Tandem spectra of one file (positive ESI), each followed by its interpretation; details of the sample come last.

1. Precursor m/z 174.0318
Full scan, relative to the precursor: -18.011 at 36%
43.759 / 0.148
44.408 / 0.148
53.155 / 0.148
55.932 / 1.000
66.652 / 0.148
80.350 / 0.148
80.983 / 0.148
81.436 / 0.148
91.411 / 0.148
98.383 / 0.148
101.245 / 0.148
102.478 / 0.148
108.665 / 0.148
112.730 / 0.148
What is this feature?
Ion formula probably C5H8N3O2S+. Much of the strong signal is not assigned to this ion. RT 25.2 min. CE 20.

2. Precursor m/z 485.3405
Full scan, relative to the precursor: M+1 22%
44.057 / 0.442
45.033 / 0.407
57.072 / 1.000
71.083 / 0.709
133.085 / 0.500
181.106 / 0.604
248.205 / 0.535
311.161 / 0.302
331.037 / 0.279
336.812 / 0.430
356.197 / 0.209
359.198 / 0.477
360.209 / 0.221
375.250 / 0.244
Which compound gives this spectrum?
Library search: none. No formula scored well. By mass alone: 71.083 C5H11+, 45.033 C2H5O+. RT 25.3 min. CE 20.

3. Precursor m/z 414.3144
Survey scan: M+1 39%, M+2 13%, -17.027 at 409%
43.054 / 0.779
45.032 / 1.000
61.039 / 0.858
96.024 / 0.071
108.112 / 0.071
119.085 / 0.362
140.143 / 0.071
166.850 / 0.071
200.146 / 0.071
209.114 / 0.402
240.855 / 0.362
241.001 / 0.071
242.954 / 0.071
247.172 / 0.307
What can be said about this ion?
Ion formula probably C23H44NO5+. This scan alone may not settle the call. Confidence 0.82. RT 25.2 min. CE 20.
Peak assignments: 209.114 = C12H17O3+ | 140.143 = C9H18N+ | 119.085 = C9H11+ | 45.032 = C2H5O+ | 43.054 = C3H7+

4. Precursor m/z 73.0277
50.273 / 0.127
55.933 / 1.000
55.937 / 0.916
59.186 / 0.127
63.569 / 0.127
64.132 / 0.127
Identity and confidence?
Ion formula probably C3H5O2+. May be an in-source fragment. Much of the strong signal is not assigned to this ion. RT 25.3 min. CE 20.

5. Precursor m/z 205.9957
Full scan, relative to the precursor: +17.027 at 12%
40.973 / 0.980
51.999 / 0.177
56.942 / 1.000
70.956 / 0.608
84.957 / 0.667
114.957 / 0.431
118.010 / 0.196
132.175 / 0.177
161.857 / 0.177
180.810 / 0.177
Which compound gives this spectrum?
Likely inorganic or metal-containing ion. Confidence 0.65. RT 25.3 min. CE 20.

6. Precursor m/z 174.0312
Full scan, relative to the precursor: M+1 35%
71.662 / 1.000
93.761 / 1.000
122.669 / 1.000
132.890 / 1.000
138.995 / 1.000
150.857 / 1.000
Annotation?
Likely inorganic or metal-containing ion. This scan alone may not settle the call. Confidence 0.78. RT 25.3 min. CE 20.

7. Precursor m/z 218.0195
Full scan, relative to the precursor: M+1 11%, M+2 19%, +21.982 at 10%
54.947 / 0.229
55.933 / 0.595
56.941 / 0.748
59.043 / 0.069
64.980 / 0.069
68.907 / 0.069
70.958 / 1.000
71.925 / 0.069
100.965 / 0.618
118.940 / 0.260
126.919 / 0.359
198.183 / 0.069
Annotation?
Likely inorganic or metal-containing ion. Confidence 0.65. RT 25.3 min. CE 20.

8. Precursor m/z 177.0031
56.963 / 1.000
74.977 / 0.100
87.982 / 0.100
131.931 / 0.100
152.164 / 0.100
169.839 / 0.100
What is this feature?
Likely inorganic or metal-containing ion. Confidence 0.65. The spectrum may be mixed. RT 25.3 min. CE 20.

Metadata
Species: Homo sapiens
Instrument: Bruker TIMS tof MS
Extract: FASP filtrate
Material: urine
Sample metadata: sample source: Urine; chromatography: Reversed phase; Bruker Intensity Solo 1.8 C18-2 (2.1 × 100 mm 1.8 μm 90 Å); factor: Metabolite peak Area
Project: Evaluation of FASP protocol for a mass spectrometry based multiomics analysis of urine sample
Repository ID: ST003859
